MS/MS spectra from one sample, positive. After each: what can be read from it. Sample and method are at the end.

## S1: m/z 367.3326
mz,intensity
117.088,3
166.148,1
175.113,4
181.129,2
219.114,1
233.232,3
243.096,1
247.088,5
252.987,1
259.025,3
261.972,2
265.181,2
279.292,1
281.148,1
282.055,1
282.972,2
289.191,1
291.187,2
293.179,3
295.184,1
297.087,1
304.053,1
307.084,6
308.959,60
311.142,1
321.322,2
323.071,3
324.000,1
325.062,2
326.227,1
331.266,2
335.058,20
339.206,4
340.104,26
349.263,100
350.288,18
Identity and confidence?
The ion is C22H43N2O2+. This scan alone may not settle the call. Some main peaks are unassigned, so the spectrum may be mixed. Observed at 455 s.

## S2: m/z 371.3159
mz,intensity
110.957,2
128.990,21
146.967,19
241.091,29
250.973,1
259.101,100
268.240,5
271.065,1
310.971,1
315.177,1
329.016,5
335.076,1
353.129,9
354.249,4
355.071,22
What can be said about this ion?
The ion is C22H43O4+. This scan alone may not settle the call. Some main peaks are unassigned, so the spectrum may be mixed. Observed at 460 s.

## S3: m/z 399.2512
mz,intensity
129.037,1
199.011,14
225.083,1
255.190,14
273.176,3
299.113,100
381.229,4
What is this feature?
The ion is C18H40O7P+. This scan alone may not settle the call. Some main peaks are unassigned, so the spectrum may be mixed. Observed at 461 s.

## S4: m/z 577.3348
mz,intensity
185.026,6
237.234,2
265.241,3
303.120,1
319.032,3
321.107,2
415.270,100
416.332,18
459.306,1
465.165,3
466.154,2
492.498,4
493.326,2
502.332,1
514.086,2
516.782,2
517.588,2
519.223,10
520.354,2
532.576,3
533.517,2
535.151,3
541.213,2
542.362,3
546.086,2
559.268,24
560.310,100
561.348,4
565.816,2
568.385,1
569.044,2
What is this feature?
The ion is C30H50NaO9+. This scan alone may not settle the call. Observed at 468 s.

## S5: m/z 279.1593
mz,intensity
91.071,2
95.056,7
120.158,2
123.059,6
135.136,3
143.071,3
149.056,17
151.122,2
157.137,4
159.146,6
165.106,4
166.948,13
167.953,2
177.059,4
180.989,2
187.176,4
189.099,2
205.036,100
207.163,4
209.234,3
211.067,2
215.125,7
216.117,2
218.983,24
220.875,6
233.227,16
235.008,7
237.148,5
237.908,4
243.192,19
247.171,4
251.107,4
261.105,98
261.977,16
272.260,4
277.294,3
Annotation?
The ion is C16H23O4+. This scan alone may not settle the call. Some main peaks are unassigned, so the spectrum may be mixed. Observed at 470 s.

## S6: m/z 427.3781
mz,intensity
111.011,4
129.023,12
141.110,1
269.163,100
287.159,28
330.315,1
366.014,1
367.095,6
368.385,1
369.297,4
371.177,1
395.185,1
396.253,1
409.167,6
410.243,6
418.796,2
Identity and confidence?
The ion is C26H51O4+. This scan alone may not settle the call. Some main peaks are unassigned, so the spectrum may be mixed. Observed at 473 s.

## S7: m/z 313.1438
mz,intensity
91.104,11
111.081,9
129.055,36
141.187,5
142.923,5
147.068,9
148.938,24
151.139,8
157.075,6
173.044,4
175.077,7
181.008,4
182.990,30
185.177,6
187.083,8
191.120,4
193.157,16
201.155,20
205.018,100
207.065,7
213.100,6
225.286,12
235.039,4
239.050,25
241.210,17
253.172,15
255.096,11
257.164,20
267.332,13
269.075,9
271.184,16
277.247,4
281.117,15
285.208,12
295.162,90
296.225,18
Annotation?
The ion is C19H21O4+. This scan alone may not settle the call. Some main peaks are unassigned, so the spectrum may be mixed. Observed at 474 s.

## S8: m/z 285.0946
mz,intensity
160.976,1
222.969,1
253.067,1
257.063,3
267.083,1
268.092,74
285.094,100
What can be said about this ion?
Tentative formulas, best first: C17H17O2S+ 0.64; C11H18NaO7+ 0.29. Top candidate: [M+H]+ of C17H16O2S. Observed at 477 s.

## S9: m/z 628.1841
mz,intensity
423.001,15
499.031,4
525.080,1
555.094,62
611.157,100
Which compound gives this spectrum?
Tentative formulas, best first: C22H34N3O18+ 0.77; C34H30NO11+ 0.16. Assuming C22H34N3O18+: peaks explained: 611.157 C22H31N2O18+, 555.094 C18H23N2O18+, 423.001 C8H11N2O18+. Losses from the precursor: NH3 to 611.157. Observed at 493 s.

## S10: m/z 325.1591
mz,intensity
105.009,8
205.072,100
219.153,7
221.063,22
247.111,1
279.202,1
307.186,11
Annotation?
The ion is C24H21O+. This scan alone may not settle the call. Some main peaks are unassigned, so the spectrum may be mixed. Observed at 506 s.

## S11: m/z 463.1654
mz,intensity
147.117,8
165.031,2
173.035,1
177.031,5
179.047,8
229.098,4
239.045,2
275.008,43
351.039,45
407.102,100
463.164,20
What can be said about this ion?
Losses from the precursor: C4H8 to 407.102. Fragments with one fitting formula: 147.117 C11H15+. Observed at 506 s.

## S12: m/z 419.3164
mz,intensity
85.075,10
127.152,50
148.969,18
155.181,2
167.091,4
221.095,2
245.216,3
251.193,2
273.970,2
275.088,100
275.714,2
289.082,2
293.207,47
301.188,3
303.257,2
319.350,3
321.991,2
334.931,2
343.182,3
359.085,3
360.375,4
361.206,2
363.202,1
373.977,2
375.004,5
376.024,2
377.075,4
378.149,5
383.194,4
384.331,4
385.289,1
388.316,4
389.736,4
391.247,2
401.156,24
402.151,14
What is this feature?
Tentative composition C26H43O4+. This scan alone may not settle the call. Some main peaks are unassigned, so the spectrum may be mixed. Observed at 516 s.

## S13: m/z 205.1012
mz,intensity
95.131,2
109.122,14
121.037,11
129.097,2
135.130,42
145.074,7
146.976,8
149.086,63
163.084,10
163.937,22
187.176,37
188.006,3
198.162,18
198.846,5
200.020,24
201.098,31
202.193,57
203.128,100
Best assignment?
Tentative composition C16H13+. Another ion of the same compound would help confirm this. Some main peaks are unassigned, so the spectrum may be mixed. Observed at 530 s.

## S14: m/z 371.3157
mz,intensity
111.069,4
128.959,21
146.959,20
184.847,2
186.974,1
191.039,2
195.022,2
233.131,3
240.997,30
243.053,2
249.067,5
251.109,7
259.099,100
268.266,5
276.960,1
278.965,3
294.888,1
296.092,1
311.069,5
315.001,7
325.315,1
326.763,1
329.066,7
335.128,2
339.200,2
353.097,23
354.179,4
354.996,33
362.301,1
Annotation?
The ion is C22H43O4+. This scan alone may not settle the call. Some main peaks are unassigned, so the spectrum may be mixed. Observed at 533 s.

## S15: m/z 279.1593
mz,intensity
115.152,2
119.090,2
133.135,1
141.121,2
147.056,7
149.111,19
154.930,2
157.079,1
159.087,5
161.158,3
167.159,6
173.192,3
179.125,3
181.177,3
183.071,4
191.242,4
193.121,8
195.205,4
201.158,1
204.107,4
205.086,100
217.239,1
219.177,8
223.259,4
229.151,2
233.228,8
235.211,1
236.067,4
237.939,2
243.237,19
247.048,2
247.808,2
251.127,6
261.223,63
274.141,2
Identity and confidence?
C16H23O4+; most likely C16H22O4 as [M+H]+. No structure assigned. Observed at 539 s.

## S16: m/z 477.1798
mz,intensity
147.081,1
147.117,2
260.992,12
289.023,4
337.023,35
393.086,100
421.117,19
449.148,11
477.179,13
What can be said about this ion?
Tentative formulas, best first: C21H33O10S+ 0.84; C23H30N2O7P+ 0.11. Top candidate: [M+H]+ of C21H32O10S. Assuming C21H33O10S+: fragments: 449.148 C19H29O10S+, 421.117 C17H25O10S+, 393.086 C15H21O10S+, 337.023 C11H13O10S+, 289.023 C7H13O10S+, 260.992 C5H9O10S+. Losses from the precursor: C2H4 to 449.148, C4H8 to 421.117. Observed at 544 s.

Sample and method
Sample origin: Homo sapiens
MS platform: LTQ Orbitrap Velos
Sample: time: 12 h; extract: MPLEx chloroform/methanol, organic phase (lipids); material: cultured lung cells, lipid extract; strain: Calu-3; method: lipidomics LC-MS/MS, positive mode, C18 column, LTQ Orbitrap Velos; treatment: pandemic H1N1 influenza virus (Cal04)
Dataset: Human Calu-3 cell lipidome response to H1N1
